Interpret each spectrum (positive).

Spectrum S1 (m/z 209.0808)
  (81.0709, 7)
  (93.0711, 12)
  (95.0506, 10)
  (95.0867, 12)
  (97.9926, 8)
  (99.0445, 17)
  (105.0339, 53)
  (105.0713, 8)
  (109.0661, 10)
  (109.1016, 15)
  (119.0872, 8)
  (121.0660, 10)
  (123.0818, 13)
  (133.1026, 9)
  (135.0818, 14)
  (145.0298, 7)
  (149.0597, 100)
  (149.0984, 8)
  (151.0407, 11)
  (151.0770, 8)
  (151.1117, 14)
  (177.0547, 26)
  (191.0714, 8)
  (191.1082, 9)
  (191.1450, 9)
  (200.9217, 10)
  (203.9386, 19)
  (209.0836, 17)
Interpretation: Ion C11H13O4+, likely [M+H]+ of C11H12O4; structure open. Confidence 0.76. Retention 40 s.
Annotated peaks: m/z 209.0836 C11H13O4+ precursor; m/z 191.0714 C11H11O3+ (H2O lost); m/z 177.0547 C10H9O3+ (CH4O lost); m/z 149.0597 C9H9O2+ (C2H4O2 lost); m/z 145.0298 C9H5O2+ (C2H8O2 lost); m/z 135.0818 C9H11O+ (C2H2O3 lost); m/z 121.0660 C8H9O+ (C3H4O3 lost); m/z 109.1016 C8H13+ (C3O4 lost); m/z 105.0339 C7H5O+ (C4H8O3 lost); m/z 99.0445 C5H7O2+ (C6H6O2 lost); m/z 95.0867 C7H11+ (C4H2O4 lost); m/z 81.0709 C6H9+ (C5H4O4 lost)

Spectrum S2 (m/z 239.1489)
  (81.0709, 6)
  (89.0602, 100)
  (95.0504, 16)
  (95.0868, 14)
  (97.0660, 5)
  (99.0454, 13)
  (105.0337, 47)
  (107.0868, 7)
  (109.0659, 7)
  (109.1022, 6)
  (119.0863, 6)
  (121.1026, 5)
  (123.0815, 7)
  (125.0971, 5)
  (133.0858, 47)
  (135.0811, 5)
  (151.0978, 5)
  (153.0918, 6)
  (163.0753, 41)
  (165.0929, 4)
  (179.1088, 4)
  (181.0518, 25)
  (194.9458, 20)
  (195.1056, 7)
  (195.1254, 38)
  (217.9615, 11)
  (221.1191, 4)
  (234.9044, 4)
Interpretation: [M+H]+ of C10H22O6; a weak lead is pentaethylene glycol, OCCOCCOCCOCCOCCO or something close to it. A better scan would help confirm this. Confidence 0.54. Retention 41 s.
Ranked candidates for C10H22O6 [M+H]+: pentaethylene glycol, OCCOCCOCCOCCOCCO, p=0.35; other, p=0.65
Annotated peaks: m/z 153.0918 C9H13O2+ (CH10O4 lost); m/z 151.0978 C6H15O4+ (C4H8O2 lost); m/z 135.0811 C9H11O+ (CH12O5 lost); m/z 133.0858 C6H13O3+ (C4H10O3 lost); m/z 125.0971 C8H13O+ (C2H10O5 lost); m/z 123.0815 C8H11O+ (C2H12O5 lost); m/z 119.0863 C9H11+ (CH12O6 lost); m/z 109.1022 C8H13+ (C2H10O6 lost); m/z 109.0659 C7H9O+ (C3H14O5 lost); m/z 107.0868 C8H11+ (C2H12O6 lost); m/z 105.0337 C7H5O+ (C3H18O5 lost); m/z 97.0660 C6H9O+ (C4H14O5 lost); m/z 95.0504 C6H7O+ (C4H16O5 lost); m/z 89.0602 C4H9O2+ (C6H14O4 lost); m/z 81.0709 C6H9+ (C4H14O6 lost)

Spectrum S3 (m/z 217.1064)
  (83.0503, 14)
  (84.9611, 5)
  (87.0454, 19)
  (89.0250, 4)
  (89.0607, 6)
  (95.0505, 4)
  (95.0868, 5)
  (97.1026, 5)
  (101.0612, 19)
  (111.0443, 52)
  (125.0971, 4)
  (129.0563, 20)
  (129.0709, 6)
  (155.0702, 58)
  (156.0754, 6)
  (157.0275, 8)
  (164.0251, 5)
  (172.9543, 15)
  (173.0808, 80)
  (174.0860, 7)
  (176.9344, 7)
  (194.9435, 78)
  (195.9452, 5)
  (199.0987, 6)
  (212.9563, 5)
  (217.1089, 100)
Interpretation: Likely Lactone G (AA-DEG), O=C1CCCCC(=O)OCCOCCO1 (C10H16O5, [M+H]+). A better scan would help confirm this. Confidence 0.70. Retention 41 s.
Ranked candidates for C10H16O5 [M+H]+: Lactone G (AA-DEG), O=C1CCCCC(=O)OCCOCCO1, p=0.70; other, p=0.30
Annotated peaks: m/z 217.1089 C10H17O5+ precursor; m/z 173.0808 C8H13O4+ (C2H4O lost); m/z 155.0702 C8H11O3+ (C2H6O2 lost); m/z 125.0971 C8H13O+ (C2H4O4 lost); m/z 111.0443 C6H7O2+ (C4H10O3 lost); m/z 89.0607 C4H9O2+ (C6H8O3 lost); m/z 83.0503 C5H7O+ (C5H10O4 lost)

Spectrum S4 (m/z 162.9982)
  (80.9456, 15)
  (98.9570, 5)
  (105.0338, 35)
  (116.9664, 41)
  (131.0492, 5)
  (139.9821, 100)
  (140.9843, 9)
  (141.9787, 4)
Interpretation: Reads as inorganic or metal-containing ion. Confidence 0.80. Retention 40 s.

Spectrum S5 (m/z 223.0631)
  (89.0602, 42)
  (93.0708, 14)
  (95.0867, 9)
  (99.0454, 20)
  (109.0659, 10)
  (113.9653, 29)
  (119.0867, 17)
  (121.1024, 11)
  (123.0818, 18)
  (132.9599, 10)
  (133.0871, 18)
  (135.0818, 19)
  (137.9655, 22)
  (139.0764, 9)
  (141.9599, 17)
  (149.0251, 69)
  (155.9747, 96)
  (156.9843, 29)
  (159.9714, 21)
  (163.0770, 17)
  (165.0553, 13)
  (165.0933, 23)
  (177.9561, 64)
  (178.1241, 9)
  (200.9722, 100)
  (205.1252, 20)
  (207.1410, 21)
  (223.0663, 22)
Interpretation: Small ions: 89.0602 C4H9O2+. No confident formula. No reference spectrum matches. Retention 41 s.

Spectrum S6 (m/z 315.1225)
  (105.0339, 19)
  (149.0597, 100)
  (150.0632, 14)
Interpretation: Likely Diethylene glycol dibenzoate, O=C(OCCOCCOC(=O)c1ccccc1)c1ccccc1 or a close isomer (C18H18O5, [M+H]+). Confidence 0.89. Retention 40 s.
Ranked candidates for C18H18O5 [M+H]+: Diethylene glycol dibenzoate, O=C(OCCOCCOC(=O)c1ccccc1)c1ccccc1, p=0.42; other, p=0.58
Annotated peaks: m/z 149.0597 C9H9O2+ (C9H10O3 lost); m/z 105.0339 C7H5O+

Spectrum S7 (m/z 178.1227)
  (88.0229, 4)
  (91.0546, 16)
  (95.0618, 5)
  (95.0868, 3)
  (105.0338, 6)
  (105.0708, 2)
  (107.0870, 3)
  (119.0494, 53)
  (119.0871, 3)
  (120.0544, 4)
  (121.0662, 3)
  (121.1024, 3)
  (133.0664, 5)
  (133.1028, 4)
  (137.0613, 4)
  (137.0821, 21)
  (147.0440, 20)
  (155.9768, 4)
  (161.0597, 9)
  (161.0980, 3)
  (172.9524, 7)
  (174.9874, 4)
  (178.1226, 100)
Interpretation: The ion is C11H16NO+. A better scan would help confirm this. Confidence 0.96. Retention 40 s.
Annotated peaks: m/z 178.1226 C11H16NO+ precursor; m/z 121.1024 C9H13+ (C2H3NO lost); m/z 119.0494 C8H7O+ (C3H9N lost); m/z 105.0708 C8H9+ (C3H7NO lost); m/z 105.0338 C7H5O+ (C4H11N lost); m/z 91.0546 C7H7+ (C4H9NO lost)

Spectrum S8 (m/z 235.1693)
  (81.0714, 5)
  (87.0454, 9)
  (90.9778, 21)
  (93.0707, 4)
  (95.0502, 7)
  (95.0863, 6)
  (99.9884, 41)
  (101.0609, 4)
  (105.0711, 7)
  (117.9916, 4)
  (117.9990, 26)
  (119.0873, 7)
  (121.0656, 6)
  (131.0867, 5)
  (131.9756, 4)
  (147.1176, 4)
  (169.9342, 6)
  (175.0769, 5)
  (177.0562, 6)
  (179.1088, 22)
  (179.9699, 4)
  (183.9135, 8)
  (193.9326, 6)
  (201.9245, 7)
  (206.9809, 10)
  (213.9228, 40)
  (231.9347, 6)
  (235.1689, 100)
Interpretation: Tentative composition C15H23O2+. A better scan would help confirm this. Much of the strong signal is not assigned to this ion. Retention 42 s.

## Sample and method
Source given for the study: environmental samples
Instrument: Q-Exactive
Preparation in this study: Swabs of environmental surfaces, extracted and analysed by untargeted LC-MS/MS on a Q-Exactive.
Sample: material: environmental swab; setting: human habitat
Title: MS Human Habitat Group 2
Keywords: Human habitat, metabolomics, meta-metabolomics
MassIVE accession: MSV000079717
